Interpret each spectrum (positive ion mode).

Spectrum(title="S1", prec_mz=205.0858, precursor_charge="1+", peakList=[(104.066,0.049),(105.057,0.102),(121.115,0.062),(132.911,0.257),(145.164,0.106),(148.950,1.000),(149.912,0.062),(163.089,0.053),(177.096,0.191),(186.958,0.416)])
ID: Ion formula probably C12H13O3+. A better scan would help confirm this. Some main peaks are unassigned, so the spectrum may be mixed. Observed at 242 s.

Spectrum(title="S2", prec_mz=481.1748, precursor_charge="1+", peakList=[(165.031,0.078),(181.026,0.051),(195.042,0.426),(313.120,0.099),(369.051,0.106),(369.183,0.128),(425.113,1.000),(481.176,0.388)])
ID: Precursor loses C4H8 to 425.113. Candidate ion formulas, none certain: C20H35O9P2+ (score 0.30, explains 100%); C25H31NaO6P+ (score 0.13, explains 100%). Observed at 312 s.

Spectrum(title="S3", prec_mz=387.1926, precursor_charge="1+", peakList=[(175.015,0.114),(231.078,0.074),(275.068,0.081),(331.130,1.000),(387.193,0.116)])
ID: Precursor loses C4H8 to 331.130. Candidate ion formulas, none certain: C19H32O6P+ (score 0.56, explains 100%); C24H28NaO3+ (score 0.09, explains 100%). Observed at 269 s.

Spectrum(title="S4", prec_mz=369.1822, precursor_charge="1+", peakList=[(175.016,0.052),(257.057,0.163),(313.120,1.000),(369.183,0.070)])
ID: Precursor loses C4H8 to 313.120. Candidate ion formulas, none certain: C19H30O5P+ (score 0.64, explains 90%); C24H26NaO2+ (score 0.10, explains 90%). The first would be C19H29O5P as [M+H]+. Observed at 283 s.

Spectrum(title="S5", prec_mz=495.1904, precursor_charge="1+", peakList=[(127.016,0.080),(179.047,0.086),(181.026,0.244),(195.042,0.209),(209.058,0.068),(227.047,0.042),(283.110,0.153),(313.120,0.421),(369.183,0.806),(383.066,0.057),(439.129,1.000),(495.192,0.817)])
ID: Precursor loses C4H8 to 439.129. Candidate ion formulas, none certain: C21H37O9P2+ (score 0.82, explains 100%). The first would be C21H36O9P2 as [M+H]+. Observed at 267 s.

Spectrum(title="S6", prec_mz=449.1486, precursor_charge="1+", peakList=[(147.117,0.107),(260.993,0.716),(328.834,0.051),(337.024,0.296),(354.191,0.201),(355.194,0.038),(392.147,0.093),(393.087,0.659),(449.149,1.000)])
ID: Precursor loses C4H8 to 393.087. Low-mass fragments fit 147.117 C11H15+. Observed at 291 s.

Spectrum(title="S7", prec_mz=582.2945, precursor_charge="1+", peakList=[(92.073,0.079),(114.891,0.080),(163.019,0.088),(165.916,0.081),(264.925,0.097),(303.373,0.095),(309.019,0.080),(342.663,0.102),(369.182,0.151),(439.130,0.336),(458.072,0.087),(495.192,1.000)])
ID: Candidate ion formulas, none certain: C35H40N3O5+ (score 0.10, explains 49%). Observed at 263 s.

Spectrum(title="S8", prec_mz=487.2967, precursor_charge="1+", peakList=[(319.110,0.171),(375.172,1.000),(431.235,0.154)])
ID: Precursor loses C4H8 to 431.235. Tentatively CC(C)(C)c1cc2c(c(C(C)(C)C)c1)OP(=O)(O)Oc1c(cc(C(C)(C)C)cc1C(C)(C)C)C2 (C29H43O4P, [M+H]+). Class: Organic phosphoric acids and derivatives. (p = 0.54). Observed at 308 s.
Chance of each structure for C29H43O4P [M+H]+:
- CC(C)(C)c1cc2c(c(C(C)(C)C)c1)OP(=O)(O)Oc1c(cc(C(C)(C)C)cc1C(C)(C)C)C2 54%
- CC(C)(C)c1ccc2c(C(C)(C)C)c1Cc1c(C(C)(C)C)ccc(c1C(C)(C)C)OP(=O)(O)O2 4%
- COP1(=O)Oc2c(cc(C(C)(C)C)cc2C(C)(C)C)-c2cc(C(C)(C)C)cc(C(C)(C)C)c2O1 4%
- CC(C)(C)c1cc2c(c(C(C)(C)C)c1)Cc1c(cc(C(C)(C)C)cc1C(C)(C)C)OP(=O)(O)O2 4%
- not listed 34%

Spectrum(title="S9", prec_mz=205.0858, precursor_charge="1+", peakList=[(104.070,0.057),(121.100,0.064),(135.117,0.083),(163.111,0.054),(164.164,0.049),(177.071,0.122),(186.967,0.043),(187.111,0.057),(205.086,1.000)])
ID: Ion formula probably C12H13O3+. A better scan would help confirm this. Observed at 285 s.

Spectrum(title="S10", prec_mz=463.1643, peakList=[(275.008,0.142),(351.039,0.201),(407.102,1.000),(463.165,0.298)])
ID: Precursor loses C4H8 to 407.102. Candidate ion formulas, none certain: C29H23N2O4+ (score 0.46, explains 95%). Observed at 258 s.

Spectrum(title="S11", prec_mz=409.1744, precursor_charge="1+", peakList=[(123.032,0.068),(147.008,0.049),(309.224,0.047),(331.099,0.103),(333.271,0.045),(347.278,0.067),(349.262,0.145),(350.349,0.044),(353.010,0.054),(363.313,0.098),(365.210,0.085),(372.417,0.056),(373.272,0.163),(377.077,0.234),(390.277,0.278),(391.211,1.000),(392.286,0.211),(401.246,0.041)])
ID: Ion formula probably C23H25N2O5+. A better scan would help confirm this. Observed at 282 s.

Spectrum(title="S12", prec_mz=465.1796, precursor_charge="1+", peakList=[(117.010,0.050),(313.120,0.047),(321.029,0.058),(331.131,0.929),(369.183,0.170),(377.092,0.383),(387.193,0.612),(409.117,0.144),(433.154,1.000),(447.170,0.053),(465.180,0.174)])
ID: Precursor loses CH4O to 433.154, C4H8 to 409.117. Candidate ion formulas, none certain: C20H35O8P2+ (score 0.60, explains 98%). The first would be C20H34O8P2 as [M+H]+. Observed at 268 s.

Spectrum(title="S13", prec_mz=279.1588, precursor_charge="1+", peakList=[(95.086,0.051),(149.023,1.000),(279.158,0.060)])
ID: [M+H]+ of C16H22O4; a weak lead is Dibutyl phthalate, CCCCOC(=O)c1ccccc1C(=O)OCCCC or something close to it. Class: Benzene and substituted derivatives. (p = 0.51). Observed at 254 s.
Chance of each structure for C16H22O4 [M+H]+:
- Dibutyl phthalate, CCCCOC(=O)c1ccccc1C(=O)OCCCC 51%
- Diisobutyl phthalate, CC(C)COC(=O)c1ccccc1C(=O)OCC(C)C 7%
- MEHP, CCCCC(CC)COC(=O)c1ccccc1C(=O)O 5%
- not listed 37%

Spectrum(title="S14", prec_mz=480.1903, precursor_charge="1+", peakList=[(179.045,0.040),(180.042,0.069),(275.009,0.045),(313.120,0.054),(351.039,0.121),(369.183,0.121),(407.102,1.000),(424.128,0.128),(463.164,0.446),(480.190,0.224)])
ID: Precursor loses NH3 to 463.164, C4H8 to 424.128. Candidate ion formulas, none certain: C29H26N3O4+ (score 0.74, explains 81%). Observed at 261 s.

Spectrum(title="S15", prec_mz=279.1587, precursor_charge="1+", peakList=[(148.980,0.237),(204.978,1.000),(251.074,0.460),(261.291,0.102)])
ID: Ion formula C16H23O4+; adduct and structure open. A better scan would help confirm this. Some main peaks are unassigned, so the spectrum may be mixed. Observed at 282 s.

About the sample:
Sample origin: Homo sapiens
Instrument: LTQ Velos ETD
Run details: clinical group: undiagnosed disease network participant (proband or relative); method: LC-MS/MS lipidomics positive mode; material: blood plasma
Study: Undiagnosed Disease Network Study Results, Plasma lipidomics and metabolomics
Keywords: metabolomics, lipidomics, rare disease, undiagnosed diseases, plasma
